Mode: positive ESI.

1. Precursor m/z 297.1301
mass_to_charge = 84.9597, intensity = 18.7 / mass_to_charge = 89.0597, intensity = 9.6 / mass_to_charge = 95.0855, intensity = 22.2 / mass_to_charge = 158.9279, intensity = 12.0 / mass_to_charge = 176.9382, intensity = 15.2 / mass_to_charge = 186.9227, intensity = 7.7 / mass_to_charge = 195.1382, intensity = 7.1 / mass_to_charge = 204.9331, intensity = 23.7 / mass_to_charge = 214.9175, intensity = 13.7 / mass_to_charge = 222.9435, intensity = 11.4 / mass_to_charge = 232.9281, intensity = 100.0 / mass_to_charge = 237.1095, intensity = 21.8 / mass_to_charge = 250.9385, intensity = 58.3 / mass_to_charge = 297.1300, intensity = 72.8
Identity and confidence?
Tentative composition C13H22NaO6+. A better scan would help confirm this. Some main peaks are unassigned, so the spectrum may be mixed. Eluted at 4.4 min.

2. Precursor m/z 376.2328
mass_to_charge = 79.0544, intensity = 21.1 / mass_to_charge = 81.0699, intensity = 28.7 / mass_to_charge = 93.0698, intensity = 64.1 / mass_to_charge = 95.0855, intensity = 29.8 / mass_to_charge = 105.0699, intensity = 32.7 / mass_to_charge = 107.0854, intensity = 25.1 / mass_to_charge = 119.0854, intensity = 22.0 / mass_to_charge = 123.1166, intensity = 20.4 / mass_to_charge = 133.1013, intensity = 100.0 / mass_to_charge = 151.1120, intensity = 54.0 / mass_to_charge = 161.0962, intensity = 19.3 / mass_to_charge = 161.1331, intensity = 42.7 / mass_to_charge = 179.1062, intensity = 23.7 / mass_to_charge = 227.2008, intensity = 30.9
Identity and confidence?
C18H34NO7+; most likely C18H30O7 as [M+NH4]+. No structure assigned. Eluted at 4.4 min.
Annotated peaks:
- 227.2008 C14H27O2+ (loss of C4H7NO5)
- 179.1062 C11H15O2+ (loss of C7H19NO5)
- 161.1331 C12H17+
- 161.0962 C11H13O+
- 151.1120 C10H15O+
- 123.1166 C9H15+
- 119.0854 C9H11+
- 107.0854 C8H11+
- 105.0699 C8H9+
- 95.0855 C7H11+
- 93.0698 C7H9+
- 81.0699 C6H9+
- 79.0544 C6H7+

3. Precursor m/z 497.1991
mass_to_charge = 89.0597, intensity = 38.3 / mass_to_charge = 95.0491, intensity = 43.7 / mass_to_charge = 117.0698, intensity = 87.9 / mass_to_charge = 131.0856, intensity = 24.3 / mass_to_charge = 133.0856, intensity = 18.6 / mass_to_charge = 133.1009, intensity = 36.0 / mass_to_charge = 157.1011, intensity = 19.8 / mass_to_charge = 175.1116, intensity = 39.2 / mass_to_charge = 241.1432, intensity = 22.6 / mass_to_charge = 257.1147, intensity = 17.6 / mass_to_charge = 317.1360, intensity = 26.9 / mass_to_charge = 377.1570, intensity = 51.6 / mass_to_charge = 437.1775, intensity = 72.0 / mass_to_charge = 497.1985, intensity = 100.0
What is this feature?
C22H34NaO11+; most likely C22H34O11 as [M+Na]+. No structure assigned. Eluted at 4.4 min.
Annotated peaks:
- 497.1985 C22H34NaO11+ (precursor)
- 437.1775 C20H30NaO9+ (loss of C2H4O2)
- 377.1570 C18H26NaO7+ (loss of C4H8O4)
- 317.1360 C16H22NaO5+ (loss of C6H12O6)
- 257.1147 C14H18NaO3+
- 241.1432 C13H21O4+
- 175.1116 C12H15O+
- 157.1011 C12H13+
- 131.0856 C10H11+
- 117.0698 C9H9+
- 95.0491 C6H7O+
- 89.0597 C4H9O2+

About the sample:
Species: Homo sapiens
Acquired on: Q Exactive
Study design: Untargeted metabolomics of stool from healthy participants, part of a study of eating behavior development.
Clinical group: healthy
Method: C18 RP-UHPLC, Q Exactive, positive mode
Extract: ethanol-water (9:1)
Material: stool
Study: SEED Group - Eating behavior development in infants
